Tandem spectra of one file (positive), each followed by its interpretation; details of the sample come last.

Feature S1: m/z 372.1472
strong (>30%): 151.0754 [C9H11O2+]
medium (5-30%): 86.0970 [C5H12N+] 95.0859 [C7H11+] 126.0224 [C2H8NO3S+] 229.1218 [C15H17O2+] 234.0797 [C9H16NO4S+] 247.1322 [C15H19O3+] 372.1466 [C17H26NO6S+ (precursor)]
weak (<5%): 55.0550 84.0814 85.0655 139.0578 152.0791 200.1391
C17H26NO6S+; most likely C17H25NO6S as [M+H]+. No structure assigned. Observed at 194 s.
Structure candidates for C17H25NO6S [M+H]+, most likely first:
- Cc1c(O)cc2c(c1C)OC(C)(CCC(=O)NCCS(=O)(=O)O)CC2 (in silico) 0.19
- not listed 0.81

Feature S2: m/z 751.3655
strong (>30%): 70.0658 [C4H8N+] 72.0815 [C4H10N+] 263.1385 [C14H19N2O3+]
medium (5-30%): 86.0969 [C5H12N+] 120.0812 [C8H10N+] 136.0757 [C8H10NO+] 166.0862 [C9H12NO2+] 169.1335 [C9H17N2O+] 197.1283 [C10H17N2O2+] 233.1288 [C13H17N2O2+] 261.1234 [C14H17N2O3+] 326.1695 360.1915 [C19H26N3O4+] 489.2330 [C24H33N4O7+]
Tentatively CC(C)C(NC(=O)C1CCCN1C(=O)C(N)Cc1ccc(O)cc1)C(=O)NC(CCC(=O)O)C(=O)N1CCCC1C(=O)NC(Cc1ccccc1)C(=O)O or a related isomer (C38H50N6O10, [M+H]+). Observed at 196 s.
Structure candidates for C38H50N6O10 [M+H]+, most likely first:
- CC(C)C(NC(=O)C1CCCN1C(=O)C(N)Cc1ccc(O)cc1)C(=O)NC(CCC(=O)O)C(=O)N1CCCC1C(=O)NC(Cc1ccccc1)C(=O)O 0.62
- not listed 0.38

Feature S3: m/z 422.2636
strong (>30%): 180.1018 [C10H14NO2+]
medium (5-30%): 81.0703 [C6H9+] 84.0812 [C5H10N+] 86.0971 [C5H12N+] 95.0861 [C7H11+] 120.0809 [C8H10N+] 121.1012 [C9H13+] 157.0764 [C10H9N2+] 175.1115 [C12H15O+] 186.1102 203.0816 [C11H11N2O2+] 396.2930
Tentative composition C22H36N3O5+. This scan alone may not settle the call. Observed at 207 s.
Structure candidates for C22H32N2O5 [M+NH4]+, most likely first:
- COC(=O)C(Cc1ccccc1)NC(=O)C1CCC(NC(=O)OC(C)(C)C)CC1 (in silico) 0.06
- COC(=O)C(Cc1ccccc1)NC(=O)C1(NC(=O)OC(C)(C)C)CCCCC1 0.05
- not listed 0.89

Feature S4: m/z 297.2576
strong (>30%): 297.2573 [C22H33+ (precursor)]
medium (5-30%): 60.0451 81.0701 [C6H9+] 95.0859 [C7H11+] 99.0808 109.1015 [C8H13+] 135.1170 [C10H15+] 145.1011 [C11H13+] 211.0749 234.1373 237.0904 251.1798 279.1377 280.2632
Tentative composition C22H33+. This scan alone may not settle the call. Observed at 310 s.
Structure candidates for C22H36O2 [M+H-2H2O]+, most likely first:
- Ganaxolone, CC(=O)C1CCC2C3CCC4CC(C)(O)CCC4(C)C3CCC12C 0.14
- not listed 0.86

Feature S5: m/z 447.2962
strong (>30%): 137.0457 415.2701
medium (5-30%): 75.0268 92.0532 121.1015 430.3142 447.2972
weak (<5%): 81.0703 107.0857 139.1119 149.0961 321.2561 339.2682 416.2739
Losses from the precursor: CH4O to 415.2701. Fragments with one fitting formula: 137.0457 C5H5N4O+, 121.1015 C9H13+. Candidate ion formulas, none certain: C24H39N4O4+ (68% of fragment height). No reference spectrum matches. Observed at 356 s.

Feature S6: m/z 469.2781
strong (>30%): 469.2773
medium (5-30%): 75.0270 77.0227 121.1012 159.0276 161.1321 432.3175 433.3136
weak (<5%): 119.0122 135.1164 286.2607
Fragments with one fitting formula: 161.1321 C12H17+, 135.1164 C10H15+, 121.1012 C9H13+. No confident formula. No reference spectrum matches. Observed at 356 s.

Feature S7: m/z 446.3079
strong (>30%): 75.0269 [C3H7S+] 446.3078 [C27H44NO2S+ (precursor)]
medium (5-30%): 81.0703 [C6H9+] 92.0532 [C3H10NS+] 109.1017 [C8H13+] 149.0961 [C10H13O+] 174.0947 [C8H16NOS+] 199.1483 [C15H19+] 319.2422 [C24H31+] 337.2509 355.2624 [C24H35O2+ (C3H9NS lost)] 398.3055 [C26H40NO2+ (CH4S lost)] 428.2988 [C27H42NOS+ (H2O lost)] 429.3009
Tentative composition C27H44NO2S+. Observed at 361 s.
Structure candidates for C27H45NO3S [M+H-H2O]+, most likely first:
- CSCCNC(=O)CCC(C)C1CCC2C3C(O)CC4CC(=O)CCC4(C)C3CCC12C (in silico) 0.13
- not listed 0.87

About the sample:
Sample origin: Rattus norvegicus
MS platform: Q Exactive
Time: time point 2
Treatment: prebiotic diet (GOS and polydextrose)
Strain: Sprague Dawley
Method: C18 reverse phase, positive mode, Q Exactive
Material: feces
Latitude and longitude as deposited: 42.06 N, 87.67 W
Extract: methanol-water methanol-water (1:1)
Data set: ONR Primary - Stool and Plasma
